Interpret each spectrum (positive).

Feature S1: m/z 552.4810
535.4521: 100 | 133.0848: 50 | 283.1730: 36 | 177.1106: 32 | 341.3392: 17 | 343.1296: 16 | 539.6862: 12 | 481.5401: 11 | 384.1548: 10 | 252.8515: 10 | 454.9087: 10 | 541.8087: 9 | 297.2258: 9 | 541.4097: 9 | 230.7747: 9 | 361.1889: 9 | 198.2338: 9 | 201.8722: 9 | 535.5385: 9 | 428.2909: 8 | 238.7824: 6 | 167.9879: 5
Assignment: Tentative composition C30H66NO7+. This spectrum alone may not be enough to confirm it. tR 767 s.
Assigned peaks: 283.1730 = C12H27O7+ | 535.4521 = C30H63O7+
Chance of each structure for C30H62O7 [M+NH4]+: 0.22 CCCCCCCCCCCCCCCCCCOCCOCCOCCOCCOCCOCCO | 0.78 none of these

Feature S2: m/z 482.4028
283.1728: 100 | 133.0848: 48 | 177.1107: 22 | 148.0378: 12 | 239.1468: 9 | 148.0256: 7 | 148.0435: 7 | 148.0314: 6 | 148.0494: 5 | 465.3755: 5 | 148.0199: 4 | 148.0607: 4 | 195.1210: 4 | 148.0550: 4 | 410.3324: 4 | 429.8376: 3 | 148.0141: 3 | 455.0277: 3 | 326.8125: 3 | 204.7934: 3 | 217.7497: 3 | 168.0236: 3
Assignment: Ion C25H56NO7+, likely [M+NH4]+ of C25H52O7; structure open. tR 771 s.
Assigned peaks: 239.1468 = C10H23O6+ | 283.1728 = C12H27O7+ | 465.3755 = C25H53O7+
Chance of each structure for C25H52O7 [M+NH4]+: 0.24 CCCCCCCCCCCCCOCCOCCOCCOCCOCCOCCO | 0.08 CCCCCCCCCCCC(C)OCCOCCOCCOCCOCCOCCO (in silico) | 0.68 none of these

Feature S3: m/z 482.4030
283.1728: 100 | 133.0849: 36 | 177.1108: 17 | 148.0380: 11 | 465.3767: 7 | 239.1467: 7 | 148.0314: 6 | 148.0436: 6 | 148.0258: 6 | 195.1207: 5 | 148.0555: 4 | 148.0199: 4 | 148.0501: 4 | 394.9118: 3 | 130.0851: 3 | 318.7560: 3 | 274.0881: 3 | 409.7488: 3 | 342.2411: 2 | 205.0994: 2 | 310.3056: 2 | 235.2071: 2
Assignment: Ion C25H56NO7+, likely [M+NH4]+ of C25H52O7; structure open. tR 748 s.
Assigned peaks: 195.1207 = C8H19O5+ | 239.1467 = C10H23O6+ | 283.1728 = C12H27O7+
Chance of each structure for C25H52O7 [M+NH4]+: 0.24 CCCCCCCCCCCCCOCCOCCOCCOCCOCCOCCO | 0.08 CCCCCCCCCCCC(C)OCCOCCOCCOCCOCCOCCO (in silico) | 0.68 none of these

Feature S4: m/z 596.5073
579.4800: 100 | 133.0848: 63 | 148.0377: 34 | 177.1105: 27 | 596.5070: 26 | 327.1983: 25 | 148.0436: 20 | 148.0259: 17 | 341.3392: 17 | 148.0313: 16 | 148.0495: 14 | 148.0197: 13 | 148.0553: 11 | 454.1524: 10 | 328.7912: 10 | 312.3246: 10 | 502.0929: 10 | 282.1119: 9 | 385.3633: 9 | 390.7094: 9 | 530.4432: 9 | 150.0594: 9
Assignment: Mass differences fit NH3 to 579.4800. Fragments with one fitting formula: 148.0377 C8H6NO2+, 133.0848 C6H13O3+. tR 766 s.

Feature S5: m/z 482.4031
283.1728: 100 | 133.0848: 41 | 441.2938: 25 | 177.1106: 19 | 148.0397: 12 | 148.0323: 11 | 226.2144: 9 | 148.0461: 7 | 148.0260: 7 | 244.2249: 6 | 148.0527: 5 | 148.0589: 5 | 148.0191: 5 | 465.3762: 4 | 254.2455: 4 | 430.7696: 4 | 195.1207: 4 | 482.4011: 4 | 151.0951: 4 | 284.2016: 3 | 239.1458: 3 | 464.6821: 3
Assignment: Ion C25H56NO7+, likely [M+NH4]+ of C25H52O7; structure open. This scan alone may not settle the call. tR 726 s.
Assigned peaks: 226.2144 = C14H28NO+ | 244.2249 = C14H30NO2+ | 283.1728 = C12H27O7+ | 465.3762 = C25H53O7+ | 482.4011 = C25H56NO7+ precursor
Chance of each structure for C25H52O7 [M+NH4]+: 0.18 CCCCCCCCCCCCCOCCOCCOCCOCCOCCOCCO | 0.08 CCCCCCCCCCCC(C)OCCOCCOCCOCCOCCOCCO (in silico) | 0.74 none of these

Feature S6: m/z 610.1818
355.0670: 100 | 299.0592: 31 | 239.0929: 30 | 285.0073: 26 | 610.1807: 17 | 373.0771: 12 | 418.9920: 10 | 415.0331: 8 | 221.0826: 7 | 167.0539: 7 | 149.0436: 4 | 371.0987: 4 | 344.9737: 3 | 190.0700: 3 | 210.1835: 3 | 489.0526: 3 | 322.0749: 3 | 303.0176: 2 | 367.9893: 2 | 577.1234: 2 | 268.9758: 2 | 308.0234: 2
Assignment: Reads as siloxane background ion. tR 754 s.

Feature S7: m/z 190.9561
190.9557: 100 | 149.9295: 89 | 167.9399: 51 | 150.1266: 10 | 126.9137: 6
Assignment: Reads as inorganic or metal-containing ion. tR 731 s.

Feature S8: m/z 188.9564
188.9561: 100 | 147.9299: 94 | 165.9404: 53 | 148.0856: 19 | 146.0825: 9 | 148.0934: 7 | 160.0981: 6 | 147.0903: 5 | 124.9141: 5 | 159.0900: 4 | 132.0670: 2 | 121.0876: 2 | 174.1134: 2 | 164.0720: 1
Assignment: Not annotated. tR 759 s.

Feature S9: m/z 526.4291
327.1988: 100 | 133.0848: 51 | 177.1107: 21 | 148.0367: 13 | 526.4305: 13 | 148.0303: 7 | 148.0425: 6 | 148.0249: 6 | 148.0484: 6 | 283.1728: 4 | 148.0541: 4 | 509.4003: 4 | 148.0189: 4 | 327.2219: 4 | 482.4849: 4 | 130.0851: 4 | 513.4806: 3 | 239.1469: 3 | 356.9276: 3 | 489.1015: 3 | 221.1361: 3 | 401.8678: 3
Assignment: Ion C27H60NO8+, likely [M+NH4]+ of C27H56O8; structure open. Likely class: Organooxygen compounds. This scan alone may not settle the call. tR 762 s.
Assigned peaks: 283.1728 = C12H27O7+ | 327.1988 = C14H31O8+ | 526.4305 = C27H60NO8+ precursor

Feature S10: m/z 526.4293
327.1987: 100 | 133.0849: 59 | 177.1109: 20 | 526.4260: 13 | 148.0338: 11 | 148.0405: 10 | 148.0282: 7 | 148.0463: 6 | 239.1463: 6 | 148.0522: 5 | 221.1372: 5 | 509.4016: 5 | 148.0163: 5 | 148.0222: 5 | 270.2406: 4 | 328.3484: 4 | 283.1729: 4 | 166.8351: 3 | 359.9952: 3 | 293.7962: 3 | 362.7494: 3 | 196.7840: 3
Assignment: Ion C27H60NO8+, likely [M+NH4]+ of C27H56O8; structure open. Likely class: Organooxygen compounds. This scan alone may not settle the call. tR 741 s.
Assigned peaks: 239.1463 = C10H23O6+ | 270.2406 = C16H32NO2+ | 327.1987 = C14H31O8+ | 509.4016 = C27H57O8+ | 526.4260 = C27H60NO8+ precursor

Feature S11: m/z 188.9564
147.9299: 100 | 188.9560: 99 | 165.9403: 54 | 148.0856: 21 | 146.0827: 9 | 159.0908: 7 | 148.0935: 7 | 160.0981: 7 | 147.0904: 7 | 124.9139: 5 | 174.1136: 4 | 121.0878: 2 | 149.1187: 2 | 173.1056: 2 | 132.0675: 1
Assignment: Unassigned. tR 722 s.

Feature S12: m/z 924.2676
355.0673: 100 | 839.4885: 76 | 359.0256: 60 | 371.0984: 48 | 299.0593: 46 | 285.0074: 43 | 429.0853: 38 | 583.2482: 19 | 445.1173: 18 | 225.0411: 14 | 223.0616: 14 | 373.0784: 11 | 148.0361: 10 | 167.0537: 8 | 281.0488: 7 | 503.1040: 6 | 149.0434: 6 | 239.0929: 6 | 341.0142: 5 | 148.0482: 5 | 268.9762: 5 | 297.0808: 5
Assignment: Reads as siloxane background ion. tR 750 s.

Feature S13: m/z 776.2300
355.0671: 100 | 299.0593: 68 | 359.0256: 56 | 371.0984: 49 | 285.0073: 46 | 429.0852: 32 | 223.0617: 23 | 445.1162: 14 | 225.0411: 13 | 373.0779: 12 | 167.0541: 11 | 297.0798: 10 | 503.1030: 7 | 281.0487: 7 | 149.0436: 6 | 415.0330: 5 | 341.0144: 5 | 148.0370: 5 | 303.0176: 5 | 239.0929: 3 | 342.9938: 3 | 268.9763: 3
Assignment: Reads as siloxane background ion. tR 756 s.

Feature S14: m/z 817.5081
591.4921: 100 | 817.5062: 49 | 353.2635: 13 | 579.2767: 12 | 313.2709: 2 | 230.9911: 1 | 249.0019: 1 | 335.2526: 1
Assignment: Tentatively the lipid SQDG 32:0 (C41H78O12S, [M+Na]+). tR 758 s.
Assigned peaks: 353.2635 = C19H38NaO4+ | 579.2767 = C25H48NaO11S+ | 817.5062 = C41H78NaO12S+ precursor

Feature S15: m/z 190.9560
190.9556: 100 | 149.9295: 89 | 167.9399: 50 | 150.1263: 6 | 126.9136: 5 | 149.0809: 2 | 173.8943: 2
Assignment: Reads as inorganic or metal-containing ion. tR 779 s.

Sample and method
Listed for the study as a whole: Synechococcus, environmental samples
Mass spectrometer: Orbitrap Fusion
Preparation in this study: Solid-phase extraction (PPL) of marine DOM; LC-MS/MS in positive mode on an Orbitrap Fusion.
Run details: material: marine DOM (PPL extract); method: positive mode MS2, Orbitrap Fusion
Data set: DOM Interlab-LCMS 2021 - lab20
MassIVE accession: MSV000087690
